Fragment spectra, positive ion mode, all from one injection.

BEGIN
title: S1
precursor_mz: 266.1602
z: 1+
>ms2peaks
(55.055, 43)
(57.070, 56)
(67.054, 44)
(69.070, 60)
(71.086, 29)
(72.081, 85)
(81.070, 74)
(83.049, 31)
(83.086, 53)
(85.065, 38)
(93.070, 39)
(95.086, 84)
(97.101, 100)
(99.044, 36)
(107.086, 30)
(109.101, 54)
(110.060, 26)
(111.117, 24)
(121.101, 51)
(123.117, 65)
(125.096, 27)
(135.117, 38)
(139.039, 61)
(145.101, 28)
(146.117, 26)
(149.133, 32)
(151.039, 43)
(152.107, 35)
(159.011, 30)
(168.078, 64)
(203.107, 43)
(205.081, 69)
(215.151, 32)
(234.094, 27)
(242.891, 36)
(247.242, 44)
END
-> Small ions: 146.117 C7H16NO2+, 97.101 C7H13+, 85.065 C5H9O+, 83.086 C6H11+, 72.081 C4H10N+, 71.086 C5H11+, 69.070 C5H9+, 57.070 C4H9+, 55.055 C4H7+. Ranked ion formulas (unconfirmed): C11H24NO6+ (score 0.35, explains 81%). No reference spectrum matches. RT 104 s.

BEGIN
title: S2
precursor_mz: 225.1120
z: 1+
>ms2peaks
(57.070, 10) (C4H9+)
(69.070, 9) (C5H9+)
(79.054, 11) (C6H7+)
(81.070, 18) (C6H9+)
(84.960, 11)
(86.096, 9)
(93.070, 18) (C7H9+)
(95.049, 13) (C6H7O+)
(95.086, 16) (C7H11+)
(109.101, 14) (C8H13+)
(113.060, 10) (C6H9O2+)
(119.086, 12) (C9H11+)
(123.044, 17) (C7H7O2+)
(123.081, 10) (C8H11O+)
(125.060, 13) (C7H9O2+)
(135.044, 12) (C8H7O2+ (C4H10O2 lost))
(139.076, 17) (C8H11O2+ (C4H6O2 lost))
(141.054, 9) (C7H9O3+ (C5H8O lost))
(147.081, 13) (C10H11O+ (C2H6O3 lost))
(159.969, 13)
(161.970, 18)
(162.007, 14)
(163.073, 9)
(165.054, 14) (C9H9O3+ (C3H8O lost))
(165.091, 27) (C10H13O2+ (C2H4O2 lost))
(167.070, 15) (C9H11O3+ (C3H6O lost))
(177.067, 9)
(182.118, 12)
(183.101, 37) (C10H15O3+ (C2H2O lost))
(184.097, 100)
(189.090, 11) (C12H13O2+ (2 H2O lost))
(201.973, 9)
(207.065, 23)
(207.101, 29)
(207.136, 9)
(225.111, 39) (C12H17O4+ precursor)
END
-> Likely formula C12H16O4 ([M+H]+, ion C12H17O4+). RT 108 s.

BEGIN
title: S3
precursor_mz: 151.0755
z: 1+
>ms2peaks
(67.054, 3) (C5H7+ (C4H4O2 lost))
(79.018, 2)
(79.054, 2) (C6H7+ (C3H4O2 lost))
(81.034, 2) (C5H5O+ (C4H6O lost))
(81.070, 3) (C6H9+ (C3H2O2 lost))
(87.004, 14)
(88.004, 4)
(88.023, 8)
(89.060, 4)
(91.054, 27) (C7H7+ (C2H4O2 lost))
(93.070, 2) (C7H9+ (C2H2O2 lost))
(95.049, 8) (C6H7O+ (C3H4O lost))
(95.086, 4) (C7H11+ (C2O2 lost))
(96.009, 2)
(97.010, 3)
(97.028, 2) (C5H5O2+ (C4H6 lost))
(105.070, 7) (C8H9+ (CH2O2 lost))
(107.086, 3) (C8H11+ (CO2 lost))
(108.039, 2)
(109.065, 3) (C7H9O+ (C2H2O lost))
(110.060, 45)
(111.020, 2)
(113.964, 4)
(119.049, 32) (C8H7O+ (CH4O lost))
(120.053, 2)
(123.044, 3) (C7H7O2+ (C2H4 lost))
(123.081, 8) (C8H11O+ (CO lost))
(128.019, 4)
(131.974, 3)
(133.065, 4) (C9H9O+ (H2O lost))
(133.076, 2)
(133.101, 3)
(134.060, 3)
(136.052, 2)
(137.060, 4) (C8H9O2+ (CH2 lost))
(151.075, 100) (C9H11O2+ precursor)
END
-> Ion formula C9H11O2+; adduct and structure open. RT 110 s.
Possible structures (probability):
2-Methoxy-4-vinylphenol, C=Cc1ccc(O)c(OC)c1 as [M+H]+: 0.08
4-(1-hydroxyethyl)-2-methoxyphenol, COc1cc(C(C)O)ccc1O as [M+H-H2O]+: 0.05
other: 0.87

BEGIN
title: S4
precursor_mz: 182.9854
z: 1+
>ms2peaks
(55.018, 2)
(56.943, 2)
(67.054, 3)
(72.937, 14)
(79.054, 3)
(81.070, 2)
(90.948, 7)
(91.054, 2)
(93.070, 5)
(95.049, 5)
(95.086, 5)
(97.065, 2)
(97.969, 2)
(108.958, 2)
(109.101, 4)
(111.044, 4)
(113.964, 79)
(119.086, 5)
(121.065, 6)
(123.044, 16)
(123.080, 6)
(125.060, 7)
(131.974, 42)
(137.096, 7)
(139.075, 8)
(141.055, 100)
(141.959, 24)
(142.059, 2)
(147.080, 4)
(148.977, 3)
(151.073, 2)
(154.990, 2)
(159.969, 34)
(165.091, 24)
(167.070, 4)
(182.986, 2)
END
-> Likely iron adduct ion: FeC5H7N2O2+. RT 110 s.

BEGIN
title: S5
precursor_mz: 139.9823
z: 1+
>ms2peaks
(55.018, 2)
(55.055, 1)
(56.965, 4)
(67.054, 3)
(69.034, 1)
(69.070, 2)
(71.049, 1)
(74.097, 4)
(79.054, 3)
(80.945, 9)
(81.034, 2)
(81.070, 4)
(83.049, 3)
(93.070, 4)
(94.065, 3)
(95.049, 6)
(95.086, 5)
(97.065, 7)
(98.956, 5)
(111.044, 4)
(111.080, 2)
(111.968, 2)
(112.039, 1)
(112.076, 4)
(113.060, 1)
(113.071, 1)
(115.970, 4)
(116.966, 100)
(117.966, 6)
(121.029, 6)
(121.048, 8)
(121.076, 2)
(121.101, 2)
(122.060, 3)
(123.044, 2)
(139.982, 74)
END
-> No formula scored well. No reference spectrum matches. RT 111 s.

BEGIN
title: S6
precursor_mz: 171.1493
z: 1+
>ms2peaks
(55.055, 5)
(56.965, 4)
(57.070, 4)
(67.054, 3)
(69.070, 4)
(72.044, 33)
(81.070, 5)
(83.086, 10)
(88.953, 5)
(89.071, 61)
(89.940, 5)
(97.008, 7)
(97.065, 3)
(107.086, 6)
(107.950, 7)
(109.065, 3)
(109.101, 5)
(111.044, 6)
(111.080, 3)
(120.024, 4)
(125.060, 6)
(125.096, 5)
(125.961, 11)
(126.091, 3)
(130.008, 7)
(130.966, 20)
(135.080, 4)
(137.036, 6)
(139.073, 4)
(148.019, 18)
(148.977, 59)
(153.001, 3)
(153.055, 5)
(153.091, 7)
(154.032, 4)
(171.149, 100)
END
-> [M+H]+ of C9H18N2O; best candidate, uncertain: 3-Cyclohexyl-1,1-dimethylurea, CN(C)C(=O)NC1CCCCC1. RT 112 s.

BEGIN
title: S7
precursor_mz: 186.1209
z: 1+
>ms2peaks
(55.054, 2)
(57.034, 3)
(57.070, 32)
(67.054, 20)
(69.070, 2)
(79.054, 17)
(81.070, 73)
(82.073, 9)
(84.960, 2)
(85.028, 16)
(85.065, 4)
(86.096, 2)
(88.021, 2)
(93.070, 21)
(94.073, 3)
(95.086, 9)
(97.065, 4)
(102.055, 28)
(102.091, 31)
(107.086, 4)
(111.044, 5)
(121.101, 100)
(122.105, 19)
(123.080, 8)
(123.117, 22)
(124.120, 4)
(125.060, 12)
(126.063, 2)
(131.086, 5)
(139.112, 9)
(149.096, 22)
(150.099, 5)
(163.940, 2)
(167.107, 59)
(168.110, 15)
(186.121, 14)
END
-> Likely formula C10H16O3 ([M+H]+, ion C10H17O3+). The selected precursor is its M+1 isotope peak. RT 113 s.

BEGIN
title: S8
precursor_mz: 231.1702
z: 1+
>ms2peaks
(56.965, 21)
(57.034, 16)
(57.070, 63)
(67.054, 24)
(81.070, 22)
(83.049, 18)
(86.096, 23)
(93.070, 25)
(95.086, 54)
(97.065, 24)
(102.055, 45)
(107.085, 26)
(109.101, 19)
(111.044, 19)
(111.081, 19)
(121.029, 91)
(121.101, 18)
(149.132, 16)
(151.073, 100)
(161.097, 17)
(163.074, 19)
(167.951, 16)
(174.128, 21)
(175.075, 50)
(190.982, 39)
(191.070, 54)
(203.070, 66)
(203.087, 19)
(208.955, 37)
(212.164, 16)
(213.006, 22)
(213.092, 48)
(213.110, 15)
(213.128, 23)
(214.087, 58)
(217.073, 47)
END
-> Tentative composition C11H23N2O3+. This scan alone may not settle the call. RT 114 s.

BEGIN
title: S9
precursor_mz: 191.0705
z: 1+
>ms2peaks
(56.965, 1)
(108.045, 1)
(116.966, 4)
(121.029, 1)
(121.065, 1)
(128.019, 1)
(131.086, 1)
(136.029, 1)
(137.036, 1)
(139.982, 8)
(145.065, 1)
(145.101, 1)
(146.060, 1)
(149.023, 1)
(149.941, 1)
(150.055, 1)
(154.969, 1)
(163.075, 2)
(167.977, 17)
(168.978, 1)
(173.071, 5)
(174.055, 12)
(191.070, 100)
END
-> Tentative composition C11H11O3+. This scan alone may not settle the call. RT 115 s.

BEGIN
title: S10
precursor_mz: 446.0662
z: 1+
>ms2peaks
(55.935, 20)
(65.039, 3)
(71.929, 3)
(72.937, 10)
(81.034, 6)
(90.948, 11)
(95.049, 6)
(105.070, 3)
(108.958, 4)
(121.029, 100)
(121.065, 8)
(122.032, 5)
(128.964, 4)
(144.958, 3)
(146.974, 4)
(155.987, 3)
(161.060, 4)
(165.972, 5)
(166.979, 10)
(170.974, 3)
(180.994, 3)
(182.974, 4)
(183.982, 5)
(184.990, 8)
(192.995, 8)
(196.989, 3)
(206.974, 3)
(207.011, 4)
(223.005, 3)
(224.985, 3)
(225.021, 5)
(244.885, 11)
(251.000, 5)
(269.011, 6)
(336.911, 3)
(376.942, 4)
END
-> Small ions: 121.065 C8H9O+, 95.049 C6H7O+, 81.034 C5H5O+. No formula scored well. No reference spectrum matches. RT 116 s.

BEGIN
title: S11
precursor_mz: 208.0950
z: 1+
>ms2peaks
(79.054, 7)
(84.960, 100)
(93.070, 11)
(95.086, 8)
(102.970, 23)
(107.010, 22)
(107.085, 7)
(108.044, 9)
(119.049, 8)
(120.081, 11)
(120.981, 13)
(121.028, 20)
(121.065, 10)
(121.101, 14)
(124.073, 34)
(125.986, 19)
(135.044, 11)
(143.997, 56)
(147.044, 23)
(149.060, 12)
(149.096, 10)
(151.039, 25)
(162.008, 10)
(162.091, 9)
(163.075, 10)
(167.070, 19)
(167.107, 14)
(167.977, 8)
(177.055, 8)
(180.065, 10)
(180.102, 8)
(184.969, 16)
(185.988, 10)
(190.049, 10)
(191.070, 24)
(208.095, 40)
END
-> Tentative composition C9H15NNaO3+. This ion alone may not settle the call. RT 118 s.

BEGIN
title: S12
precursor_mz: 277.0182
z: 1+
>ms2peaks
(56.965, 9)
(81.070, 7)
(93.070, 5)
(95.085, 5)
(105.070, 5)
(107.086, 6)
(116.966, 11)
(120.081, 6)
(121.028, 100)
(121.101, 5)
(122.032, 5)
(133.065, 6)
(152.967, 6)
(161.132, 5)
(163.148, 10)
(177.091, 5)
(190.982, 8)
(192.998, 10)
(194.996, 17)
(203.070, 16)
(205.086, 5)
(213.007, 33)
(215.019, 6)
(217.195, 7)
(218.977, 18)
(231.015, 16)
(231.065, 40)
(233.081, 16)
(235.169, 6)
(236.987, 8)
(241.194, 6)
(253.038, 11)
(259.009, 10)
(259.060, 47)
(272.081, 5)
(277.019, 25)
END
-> No formula scored well. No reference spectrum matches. RT 118 s.

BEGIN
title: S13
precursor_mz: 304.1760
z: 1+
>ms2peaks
(69.034, 3)
(90.977, 2)
(113.060, 100) (C6H9O2+ (*CCOC(=O)C(=C)C))
(114.063, 3)
(121.028, 30) (C7H5O2+)
(137.060, 2)
(165.066, 1)
(195.091, 7)
(196.094, 2)
(218.977, 3)
(259.008, 2)
(274.998, 3)
(285.124, 13)
(286.127, 3)
END
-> [M+NH4]+ of C14H22O6, probably C=C(C)C(=O)OCCOCCOCCOC(=O)C(=C)C. This scan alone may not settle the call. RT 118 s.
Possible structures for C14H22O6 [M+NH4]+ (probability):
C=C(C)C(=O)OCCOCCOCCOC(=O)C(=C)C: 0.72
other: 0.28

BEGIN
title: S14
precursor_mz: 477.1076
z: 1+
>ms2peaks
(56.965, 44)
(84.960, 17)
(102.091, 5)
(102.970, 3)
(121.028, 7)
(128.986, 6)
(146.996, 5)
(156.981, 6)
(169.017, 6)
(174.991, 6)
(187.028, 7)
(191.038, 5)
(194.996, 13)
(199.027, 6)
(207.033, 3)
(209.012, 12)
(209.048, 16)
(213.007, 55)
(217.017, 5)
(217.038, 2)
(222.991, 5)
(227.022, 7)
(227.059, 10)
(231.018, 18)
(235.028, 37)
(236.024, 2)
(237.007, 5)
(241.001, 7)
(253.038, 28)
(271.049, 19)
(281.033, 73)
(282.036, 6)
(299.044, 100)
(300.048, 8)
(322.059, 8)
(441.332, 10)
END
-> Reads as metal adduct ion. RT 118 s.

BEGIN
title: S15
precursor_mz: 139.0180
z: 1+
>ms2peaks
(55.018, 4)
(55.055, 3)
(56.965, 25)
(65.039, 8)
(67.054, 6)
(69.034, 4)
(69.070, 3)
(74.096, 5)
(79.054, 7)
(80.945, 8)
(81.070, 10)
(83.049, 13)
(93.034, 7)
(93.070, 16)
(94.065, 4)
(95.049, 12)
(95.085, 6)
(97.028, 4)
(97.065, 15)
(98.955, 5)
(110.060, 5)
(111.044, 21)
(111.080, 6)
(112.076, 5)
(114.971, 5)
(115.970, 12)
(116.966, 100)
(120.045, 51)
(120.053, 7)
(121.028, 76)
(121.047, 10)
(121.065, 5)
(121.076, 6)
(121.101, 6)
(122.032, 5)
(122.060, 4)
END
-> Small ions: 65.039 C5H5+. No formula scored well. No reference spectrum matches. RT 119 s.

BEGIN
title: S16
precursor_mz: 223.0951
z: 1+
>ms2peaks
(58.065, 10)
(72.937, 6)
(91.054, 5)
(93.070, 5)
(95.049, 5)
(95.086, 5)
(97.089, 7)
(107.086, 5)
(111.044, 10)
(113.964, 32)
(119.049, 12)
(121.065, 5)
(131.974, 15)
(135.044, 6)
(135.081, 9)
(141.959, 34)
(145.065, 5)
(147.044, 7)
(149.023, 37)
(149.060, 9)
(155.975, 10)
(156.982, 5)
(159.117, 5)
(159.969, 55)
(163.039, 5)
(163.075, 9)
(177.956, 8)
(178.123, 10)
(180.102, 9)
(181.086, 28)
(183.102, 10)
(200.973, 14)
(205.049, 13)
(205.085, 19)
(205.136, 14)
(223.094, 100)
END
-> Tentative composition C10H16NaO4+. This scan alone may not settle the call. Some main peaks are unassigned, so the spectrum may be mixed. RT 119 s.

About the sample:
MS platform: Q Exactive
This injection: time: 3 weeks; run type: medium control; material: fungal culture extract; method: C18 reverse phase, positive ESI, Q Exactive; extract: ethyl acetate
Title: Chemical and Genetic Fungal Diversity
